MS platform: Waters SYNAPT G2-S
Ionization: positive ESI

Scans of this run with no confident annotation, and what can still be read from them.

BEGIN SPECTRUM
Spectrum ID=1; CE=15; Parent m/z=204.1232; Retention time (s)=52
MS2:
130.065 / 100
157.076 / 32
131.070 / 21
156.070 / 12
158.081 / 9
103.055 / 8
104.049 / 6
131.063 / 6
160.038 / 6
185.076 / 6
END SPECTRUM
Tentative composition C9H18NO4+.

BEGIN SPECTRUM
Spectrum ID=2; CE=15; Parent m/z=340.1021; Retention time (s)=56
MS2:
164.071 / 100 C9H10NO2+
146.061 / 18 C9H8NO+
165.074 / 15
149.046 / 14
147.044 / 14 C9H7O2+
136.078 / 8
119.049 / 5 C8H7O+
289.207 / 4
END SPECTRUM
Ion C15H18NO8+, likely [M+H]+ of C15H17NO8; structure open. Estimated probability 0.83.

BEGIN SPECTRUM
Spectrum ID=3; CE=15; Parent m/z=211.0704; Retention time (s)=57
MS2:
165.066 / 100 C8H9N2O2+ loss of CH2O2
109.967 / 17
159.091 / 13
124.083 / 11
110.025 / 10 C5H4NO2+
122.061 / 10 C7H8NO+ loss of C2H3NO3
170.083 / 9
109.076 / 9 C6H9N2+
166.071 / 8
107.096 / 8
END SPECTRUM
[M+H]+ of C9H10N2O4; best candidate, uncertain: 2-[(1-methyl-6-oxopyridine-3-carbonyl)amino]acetic acid, Cn1cc(C(=O)NCC(=O)O)ccc1=O. A better scan would help confirm this. Estimated probability 0.58.
Chance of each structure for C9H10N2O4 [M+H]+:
  2-[(1-methyl-6-oxopyridine-3-carbonyl)amino]acetic acid, Cn1cc(C(=O)NCC(=O)O)ccc1=O 0.58
  none of these 0.42

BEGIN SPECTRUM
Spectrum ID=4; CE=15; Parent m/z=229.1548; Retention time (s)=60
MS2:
229.155 / 100 precursor
142.087 / 68 C7H12NO2+ loss of C4H9NO
143.090 / 9
114.091 / 7 C6H12NO+
150.056 / 6
114.057 / 4
116.070 / 3 C5H10NO2+
END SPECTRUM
[M]+ of C11H21N2O3; best candidate, uncertain: Tmap, CC(C(=O)N1CCCC1C(=O)[O-])[N+](C)(C)C. Estimated probability 0.67.
Chance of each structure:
  Tmap, CC(C(=O)N1CCCC1C(=O)[O-])[N+](C)(C)C as [M]+ 0.67
  C[N+](C)(C)CCC(=O)N1CCCC1C(=O)O as [M]+ (in silico) 0.03
  none of these 0.30

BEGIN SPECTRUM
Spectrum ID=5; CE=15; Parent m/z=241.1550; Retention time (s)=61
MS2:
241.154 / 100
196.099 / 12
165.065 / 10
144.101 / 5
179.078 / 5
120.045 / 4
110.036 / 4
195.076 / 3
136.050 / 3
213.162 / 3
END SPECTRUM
Tentative composition C12H21N2O3+. A better scan would help confirm this.

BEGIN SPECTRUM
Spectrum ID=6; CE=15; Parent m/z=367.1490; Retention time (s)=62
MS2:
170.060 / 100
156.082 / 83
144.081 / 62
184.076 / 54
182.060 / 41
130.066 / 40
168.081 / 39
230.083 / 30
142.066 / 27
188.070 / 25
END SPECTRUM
The ion at 184.076 would be the monomer if this is a proton-bound dimer. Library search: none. Formula candidates: C17H23N2O7+, score 0.39. Small ions: 156.082 C11H10N+, 144.081 C10H10N+, 142.066 C10H8N+, 130.066 C9H8N+. Commonly read as 130.066 (indole methylene), though other structures fit.

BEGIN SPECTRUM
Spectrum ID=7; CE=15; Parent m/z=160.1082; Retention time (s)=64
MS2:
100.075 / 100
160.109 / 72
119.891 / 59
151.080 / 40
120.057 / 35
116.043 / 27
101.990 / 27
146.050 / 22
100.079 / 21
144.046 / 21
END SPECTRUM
Tentative composition C6H14N3O2+. A better scan would help confirm this.

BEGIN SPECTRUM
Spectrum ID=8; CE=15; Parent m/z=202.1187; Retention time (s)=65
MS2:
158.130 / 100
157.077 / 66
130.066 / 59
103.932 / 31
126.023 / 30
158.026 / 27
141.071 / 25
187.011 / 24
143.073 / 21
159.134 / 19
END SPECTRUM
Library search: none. No formula scored well. Precursor loses CO2 to 158.130.

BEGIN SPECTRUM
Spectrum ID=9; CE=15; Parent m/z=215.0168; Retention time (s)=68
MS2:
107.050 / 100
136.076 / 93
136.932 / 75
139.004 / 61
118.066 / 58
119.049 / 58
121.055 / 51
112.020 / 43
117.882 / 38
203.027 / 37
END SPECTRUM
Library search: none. No formula scored well.

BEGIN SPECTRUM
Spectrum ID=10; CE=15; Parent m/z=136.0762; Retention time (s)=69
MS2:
107.048 / 100 C7H7O+ loss of CH3N
122.037 / 51
119.034 / 38
END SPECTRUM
Composition C8H10NO+; not identified further. A better scan would help confirm this. Estimated probability 0.96.

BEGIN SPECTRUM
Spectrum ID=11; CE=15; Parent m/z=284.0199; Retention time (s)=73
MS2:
112.051 / 100
187.042 / 32 C8H11O3S+ loss of CNNaO3
116.071 / 30 C5H10NO2+
156.061 / 29
120.044 / 27 C7H6NO+
156.052 / 25
192.924 / 25
152.056 / 23
205.066 / 21
136.931 / 19
END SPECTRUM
Tentative composition C9H11NNaO6S+. This ion alone may not settle the call. Estimated probability 0.75.

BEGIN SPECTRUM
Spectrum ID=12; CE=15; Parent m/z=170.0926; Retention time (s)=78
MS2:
100.075 / 100 C5H10NO+ loss of C2H2N2O
100.078 / 35
142.096 / 22
125.069 / 15
124.088 / 15 C6H10N3+ loss of CH2O2
170.094 / 10 precursor
128.072 / 9 C6H10NO2+ loss of CH2N2
101.079 / 9
156.062 / 9
111.040 / 8
END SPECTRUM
Ion C7H12N3O2+, likely [M+H]+ of C7H11N3O2; structure open. A better scan would help confirm this. Estimated probability 0.89.
Chance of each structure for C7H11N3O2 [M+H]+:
  c1nc(CN2CCOCC2)no1 (in silico) 0.07
  1-(1,2,4-oxadiazol-3-ylmethyl)pyrrolidin-3-ol, OC1CCN(Cc2ncon2)C1 0.04
  none of these 0.89

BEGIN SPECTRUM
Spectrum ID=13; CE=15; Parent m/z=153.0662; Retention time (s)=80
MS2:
153.066 / 100 precursor
136.039 / 64 C7H6NO2+ loss of NH3
108.044 / 54 C6H6NO+ loss of CH3NO
110.061 / 18 C6H8NO+ loss of HNCO
137.043 / 8
135.046 / 7
107.061 / 6 C6H7N2+ loss of CH2O2
122.025 / 6 C6H4NO2+ loss of CH5N
109.048 / 5
123.026 / 4
END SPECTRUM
[M+H]+ of C7H8N2O2, probably N1-Methyl-2-pyridone-5-carboxamide, Cn1cc(C(N)=O)ccc1=O. Likely class: Pyridines and derivatives. Estimated probability 0.82.
Chance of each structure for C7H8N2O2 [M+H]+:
  N1-Methyl-2-pyridone-5-carboxamide, Cn1cc(C(N)=O)ccc1=O 0.82
  none of these 0.18

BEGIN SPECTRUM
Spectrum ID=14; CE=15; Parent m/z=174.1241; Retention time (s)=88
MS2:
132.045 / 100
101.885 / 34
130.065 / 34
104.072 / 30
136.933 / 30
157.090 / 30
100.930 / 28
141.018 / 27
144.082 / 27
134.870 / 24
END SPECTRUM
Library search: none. No formula scored well. Small ions: 104.072 C4H10NO2+.

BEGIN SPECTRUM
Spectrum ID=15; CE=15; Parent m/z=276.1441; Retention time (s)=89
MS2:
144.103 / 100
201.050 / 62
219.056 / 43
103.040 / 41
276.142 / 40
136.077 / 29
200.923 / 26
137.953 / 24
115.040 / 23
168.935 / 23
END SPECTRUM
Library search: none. No formula scored well. Precursor loses C5H8O4 to 144.103. Small ions: 144.103 C7H14NO2+.

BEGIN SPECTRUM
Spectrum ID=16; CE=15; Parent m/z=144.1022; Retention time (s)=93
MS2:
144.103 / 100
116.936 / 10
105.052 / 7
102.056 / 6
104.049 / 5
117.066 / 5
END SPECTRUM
Tentative composition C7H14NO2+.

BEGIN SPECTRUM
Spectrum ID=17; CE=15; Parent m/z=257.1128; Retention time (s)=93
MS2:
108.045 / 100 C6H6NO+
240.086 / 75 C11H14NO5+ loss of NH3
125.072 / 55 C6H9N2O+
149.024 / 41 C8H5O3+
121.029 / 20 C7H5O2+
219.075 / 12
243.975 / 10
144.101 / 9 C7H14NO2+
147.973 / 9
167.100 / 8
END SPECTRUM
[M+H]+ of C11H16N2O5; best candidate, uncertain: 1-(beta-Ribofuranosyl)-1,4-dihydronicotinamide, NC(=O)C1=CN(C2OC(CO)C(O)C2O)C=CC1. Estimated probability 0.69.
Chance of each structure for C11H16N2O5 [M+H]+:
  1-(beta-Ribofuranosyl)-1,4-dihydronicotinamide, NC(=O)C1=CN(C2OC(CO)C(O)C2O)C=CC1 0.69
  none of these 0.31

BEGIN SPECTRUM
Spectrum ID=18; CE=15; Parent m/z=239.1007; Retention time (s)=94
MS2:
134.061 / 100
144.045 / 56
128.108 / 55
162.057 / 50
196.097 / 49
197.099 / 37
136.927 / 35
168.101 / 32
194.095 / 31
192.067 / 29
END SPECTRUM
Tentative composition C11H15N2O4+. This ion alone may not settle the call. Some main peaks are unassigned, so the spectrum may be mixed.

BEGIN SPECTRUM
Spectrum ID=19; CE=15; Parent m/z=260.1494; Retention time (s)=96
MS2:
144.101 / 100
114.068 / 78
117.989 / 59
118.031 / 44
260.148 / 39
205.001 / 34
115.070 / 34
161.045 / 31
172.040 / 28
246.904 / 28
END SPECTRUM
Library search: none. Formula candidates: C12H22NO5+, score 0.11.

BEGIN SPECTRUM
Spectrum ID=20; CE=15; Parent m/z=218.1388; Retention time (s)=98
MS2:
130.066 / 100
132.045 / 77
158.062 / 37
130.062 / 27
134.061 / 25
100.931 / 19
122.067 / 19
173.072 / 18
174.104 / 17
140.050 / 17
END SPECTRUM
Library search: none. No formula scored well.

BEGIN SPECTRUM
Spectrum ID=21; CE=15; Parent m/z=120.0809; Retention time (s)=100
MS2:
103.055 / 100 C8H7+ loss of NH3
120.082 / 57
118.069 / 8
103.132 / 6
117.836 / 6
107.131 / 5
104.059 / 4
END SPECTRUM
Composition C8H10N+; not identified further. A better scan would help confirm this. Estimated probability 0.96.

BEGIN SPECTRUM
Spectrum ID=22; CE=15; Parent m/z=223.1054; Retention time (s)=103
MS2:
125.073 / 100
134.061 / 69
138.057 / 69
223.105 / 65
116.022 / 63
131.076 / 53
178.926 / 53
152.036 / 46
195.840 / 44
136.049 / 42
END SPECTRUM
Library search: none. No formula scored well.

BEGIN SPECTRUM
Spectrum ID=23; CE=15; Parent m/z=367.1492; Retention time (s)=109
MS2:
160.040 / 100 C9H6NO2+
177.040 / 90 C6H9O6+
206.043 / 73
192.065 / 69 C10H10NO3+
132.045 / 62 C8H6NO+
165.053 / 60
178.051 / 58 C9H8NO3+
134.059 / 55 C8H8NO+
188.036 / 47 C10H6NO3+
136.077 / 46 C8H10NO+
END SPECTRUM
Tentatively 1-beta-D-Glucopyranosyl-L-tryptophan, NC(Cc1cn(C2OC(CO)C(O)C(O)C2O)c2ccccc12)C(=O)O or a related isomer (C17H22N2O7, [M+H]+). A better scan would help confirm this. Estimated probability 0.68.
Chance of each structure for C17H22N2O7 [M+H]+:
  Tryptophan 2-C-mannoside, NC(Cc1c(C2OC(CO)C(O)C(O)C2O)[nH]c2ccccc12)C(=O)O 0.09
  1-beta-D-Glucopyranosyl-L-tryptophan, NC(Cc1cn(C2OC(CO)C(O)C(O)C2O)c2ccccc12)C(=O)O 0.05
  none of these 0.86

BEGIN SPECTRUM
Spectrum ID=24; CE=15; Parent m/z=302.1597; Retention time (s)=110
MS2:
302.160 / 100 precursor
113.061 / 58 C6H9O2+
197.080 / 38 C10H13O4+
144.101 / 14 C7H14NO2+
123.045 / 11 C7H7O2+
247.043 / 9
110.071 / 9
140.107 / 8 C8H14NO+
285.132 / 7 C14H21O6+ loss of NH3
163.087 / 7
END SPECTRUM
Tentative composition C14H24NO6+. A better scan would help confirm this. Estimated probability 0.80.

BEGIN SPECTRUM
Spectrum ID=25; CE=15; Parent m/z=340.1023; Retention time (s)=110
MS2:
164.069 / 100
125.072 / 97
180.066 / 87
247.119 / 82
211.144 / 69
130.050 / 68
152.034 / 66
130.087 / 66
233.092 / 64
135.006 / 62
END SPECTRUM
Tentative composition C15H18NO8+. A better scan would help confirm this. Some main peaks are unassigned, so the spectrum may be mixed.

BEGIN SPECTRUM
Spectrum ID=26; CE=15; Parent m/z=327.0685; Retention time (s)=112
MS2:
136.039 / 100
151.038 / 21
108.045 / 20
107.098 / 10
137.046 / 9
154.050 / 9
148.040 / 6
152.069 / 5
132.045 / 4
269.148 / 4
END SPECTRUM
Tentative composition C12H16NaO9+. This spectrum alone may not be enough to confirm it. Some main peaks are unassigned, so the spectrum may be mixed.

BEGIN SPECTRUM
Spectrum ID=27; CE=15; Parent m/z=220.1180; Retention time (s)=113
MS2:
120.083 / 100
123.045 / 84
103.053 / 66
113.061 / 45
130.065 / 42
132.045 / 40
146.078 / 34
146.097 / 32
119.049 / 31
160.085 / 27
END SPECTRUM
Composition C9H18NO5+; not identified further. A better scan would help confirm this.

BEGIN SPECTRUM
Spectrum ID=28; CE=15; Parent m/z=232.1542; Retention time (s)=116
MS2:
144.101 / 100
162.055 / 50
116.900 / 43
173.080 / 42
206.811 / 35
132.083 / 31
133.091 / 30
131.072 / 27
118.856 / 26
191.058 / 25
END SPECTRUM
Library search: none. No formula scored well. Precursor loses C3H9N to 173.080.

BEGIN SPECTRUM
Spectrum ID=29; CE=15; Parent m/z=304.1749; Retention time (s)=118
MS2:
125.060 / 100 C7H9O2+
304.174 / 40 precursor
144.102 / 15 C7H14NO2+
227.091 / 14 C11H15O5+ loss of C3H11NO
132.102 / 13 C6H14NO2+
143.069 / 9 C7H11O3+
115.076 / 7 C6H11O2+
126.065 / 7
145.060 / 6
262.106 / 4
END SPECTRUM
Likely the lipid CAR 7:1;O2 (C14H25NO6, [M+H]+). Estimated probability 0.73.

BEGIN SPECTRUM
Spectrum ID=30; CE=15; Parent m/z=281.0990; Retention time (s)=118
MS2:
196.046 / 100 C6H6N5O3+ loss of C4H7NO
130.050 / 54 C5H8NO3+
120.081 / 26
107.049 / 23
136.061 / 21
162.039 / 19
162.093 / 19
230.086 / 17
140.106 / 17
221.131 / 16
END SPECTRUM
Ion C10H13N6O4+, likely [M+H]+ of C10H12N6O4; structure open. A better scan would help confirm this. Estimated probability 0.73.
Chance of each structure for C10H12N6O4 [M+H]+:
  3-hydroxy-2-(7H-purin-6-ylcarbamoylamino)butanoic acid, CC(O)C(NC(=O)Nc1ncnc2nc[nH]c12)C(=O)O 0.15
  none of these 0.85

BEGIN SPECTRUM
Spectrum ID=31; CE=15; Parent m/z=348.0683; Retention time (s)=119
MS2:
132.044 / 100 C8H6NO+
172.038 / 81
174.054 / 53
107.051 / 44 C7H7O+
201.103 / 37
303.129 / 25
241.143 / 24
249.089 / 24
126.056 / 24 C6H8NO2+
130.050 / 22 C5H8NO3+
END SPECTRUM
Ion C14H15NNaO8+, likely [M+Na]+ of C14H15NO8; structure open. Likely class: Organooxygen compounds. A better scan would help confirm this. Estimated probability 0.72.

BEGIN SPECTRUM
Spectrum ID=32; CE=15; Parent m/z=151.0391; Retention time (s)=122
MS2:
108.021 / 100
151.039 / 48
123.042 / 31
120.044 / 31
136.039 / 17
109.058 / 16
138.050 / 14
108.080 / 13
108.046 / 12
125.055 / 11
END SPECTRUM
Composition C8H7O3+; not identified further. A better scan would help confirm this.

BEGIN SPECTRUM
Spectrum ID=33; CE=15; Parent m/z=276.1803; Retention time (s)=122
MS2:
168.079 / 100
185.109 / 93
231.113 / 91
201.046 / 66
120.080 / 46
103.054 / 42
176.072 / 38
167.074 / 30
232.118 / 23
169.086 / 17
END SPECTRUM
Tentative composition C13H26NO5+. This spectrum alone may not be enough to confirm it. Some main peaks are unassigned, so the spectrum may be mixed.

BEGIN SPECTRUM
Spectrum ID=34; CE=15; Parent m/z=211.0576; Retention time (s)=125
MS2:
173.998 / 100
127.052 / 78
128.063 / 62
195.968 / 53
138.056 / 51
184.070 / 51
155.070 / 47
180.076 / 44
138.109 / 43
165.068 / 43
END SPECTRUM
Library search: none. No formula scored well.
